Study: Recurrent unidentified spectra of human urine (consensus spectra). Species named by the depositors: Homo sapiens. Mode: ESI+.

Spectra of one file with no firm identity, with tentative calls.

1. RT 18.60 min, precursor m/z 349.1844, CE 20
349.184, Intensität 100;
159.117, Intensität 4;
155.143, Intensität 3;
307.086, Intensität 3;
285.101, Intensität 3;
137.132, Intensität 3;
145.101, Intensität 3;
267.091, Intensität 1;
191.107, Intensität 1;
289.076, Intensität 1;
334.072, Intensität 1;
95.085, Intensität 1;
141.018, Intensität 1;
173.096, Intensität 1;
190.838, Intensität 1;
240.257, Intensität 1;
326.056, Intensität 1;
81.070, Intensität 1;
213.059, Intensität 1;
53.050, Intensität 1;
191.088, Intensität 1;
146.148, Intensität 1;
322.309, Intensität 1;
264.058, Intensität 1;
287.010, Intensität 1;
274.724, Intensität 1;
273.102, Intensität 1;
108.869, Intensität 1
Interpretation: Best ion formula, uncertain: C14H30NaO8+. This ion alone may not settle the call.

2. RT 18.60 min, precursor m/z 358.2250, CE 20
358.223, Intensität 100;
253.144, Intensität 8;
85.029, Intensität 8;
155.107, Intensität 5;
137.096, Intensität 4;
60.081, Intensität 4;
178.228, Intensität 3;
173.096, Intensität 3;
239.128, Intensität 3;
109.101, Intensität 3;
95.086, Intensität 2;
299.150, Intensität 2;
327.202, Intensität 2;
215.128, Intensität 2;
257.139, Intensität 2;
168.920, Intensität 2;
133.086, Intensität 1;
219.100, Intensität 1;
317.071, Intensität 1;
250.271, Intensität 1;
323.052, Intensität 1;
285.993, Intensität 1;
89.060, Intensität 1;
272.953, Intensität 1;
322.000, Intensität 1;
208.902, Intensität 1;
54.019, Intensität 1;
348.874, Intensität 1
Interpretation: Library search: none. No confident formula. Fragments with one fitting formula: 155.107 C9H15O2+, 137.096 C9H13O+, 133.086 C6H13O3+, 109.101 C8H13+, 95.086 C7H11+, 89.060 C4H9O2+, 85.029 C4H5O2+, 60.081 C3H10N+. Commonly read as 133.086 (polyethylene glycol unit), 89.060 (polyethylene glycol unit), 85.029 (the acylcarnitine marker), though other structures fit.

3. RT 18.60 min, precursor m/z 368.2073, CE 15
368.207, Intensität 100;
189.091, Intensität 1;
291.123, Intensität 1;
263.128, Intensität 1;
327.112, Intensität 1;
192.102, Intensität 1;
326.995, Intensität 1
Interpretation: Best ion formula, uncertain: C19H30NO6+. Confidence 0.64.
Possible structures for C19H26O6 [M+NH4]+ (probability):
- 10% CC1=C2C3OC(=O)C(C)C3C(OC(=O)C(C)C)CC(C)(O)C2CC1=O
- 90% none of these

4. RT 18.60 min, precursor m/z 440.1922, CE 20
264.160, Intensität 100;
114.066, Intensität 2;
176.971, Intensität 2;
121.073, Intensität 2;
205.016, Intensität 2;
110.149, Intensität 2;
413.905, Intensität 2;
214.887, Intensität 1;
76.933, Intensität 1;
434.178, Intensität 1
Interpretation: Best ion formula, uncertain: C21H30NO9+. Confidence 0.82.

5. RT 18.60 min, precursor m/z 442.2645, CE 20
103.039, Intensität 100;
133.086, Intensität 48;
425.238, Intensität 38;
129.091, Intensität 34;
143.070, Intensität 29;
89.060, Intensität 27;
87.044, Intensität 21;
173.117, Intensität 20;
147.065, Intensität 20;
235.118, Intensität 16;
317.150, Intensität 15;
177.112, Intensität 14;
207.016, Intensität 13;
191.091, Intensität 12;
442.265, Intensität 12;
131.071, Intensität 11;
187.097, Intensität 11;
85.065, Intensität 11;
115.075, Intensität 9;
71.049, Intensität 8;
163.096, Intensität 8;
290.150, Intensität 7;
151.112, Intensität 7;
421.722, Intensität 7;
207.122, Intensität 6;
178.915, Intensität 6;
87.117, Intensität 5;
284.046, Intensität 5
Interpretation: Tentatively C=CCOCCOCCOCCOCCOCCOCCOCCOCC(=O)O or a related isomer (C19H36O10, [M+NH4]+). Confidence 0.52.
Possible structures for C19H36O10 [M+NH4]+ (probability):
- 37% C=CCOCCOCCOCCOCCOCCOCCOCCOCC(=O)O
- 63% none of these

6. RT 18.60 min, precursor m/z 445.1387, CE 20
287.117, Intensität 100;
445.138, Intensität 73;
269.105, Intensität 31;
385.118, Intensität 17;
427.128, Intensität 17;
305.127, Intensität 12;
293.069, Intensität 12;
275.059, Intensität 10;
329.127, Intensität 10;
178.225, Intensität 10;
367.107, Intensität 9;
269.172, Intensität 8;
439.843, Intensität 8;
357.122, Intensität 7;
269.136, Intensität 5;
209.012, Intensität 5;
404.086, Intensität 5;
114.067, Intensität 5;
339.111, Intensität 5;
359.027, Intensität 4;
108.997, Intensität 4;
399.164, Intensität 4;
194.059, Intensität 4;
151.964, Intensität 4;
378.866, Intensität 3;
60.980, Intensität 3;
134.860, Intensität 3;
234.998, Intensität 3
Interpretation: Likely metal adduct ion. Confidence 0.50.

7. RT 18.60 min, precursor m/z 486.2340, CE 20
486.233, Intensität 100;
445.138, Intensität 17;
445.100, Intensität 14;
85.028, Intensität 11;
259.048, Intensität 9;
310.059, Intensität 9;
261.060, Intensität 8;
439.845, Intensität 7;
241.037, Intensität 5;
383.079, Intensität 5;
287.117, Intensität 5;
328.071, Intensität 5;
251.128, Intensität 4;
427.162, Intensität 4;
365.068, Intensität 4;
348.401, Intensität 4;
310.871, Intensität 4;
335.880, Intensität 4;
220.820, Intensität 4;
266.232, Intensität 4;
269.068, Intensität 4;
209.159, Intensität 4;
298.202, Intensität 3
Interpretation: Ion formula C23H36NO10+; adduct and structure open. A better scan would help confirm this.

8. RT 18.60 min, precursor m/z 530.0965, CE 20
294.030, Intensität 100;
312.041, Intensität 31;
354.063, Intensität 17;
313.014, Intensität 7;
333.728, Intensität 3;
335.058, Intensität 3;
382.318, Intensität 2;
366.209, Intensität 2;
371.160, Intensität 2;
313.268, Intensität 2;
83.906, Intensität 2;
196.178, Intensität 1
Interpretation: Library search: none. Formula candidates: C25H21KN3O8+ (score 0.19, explains 69%).
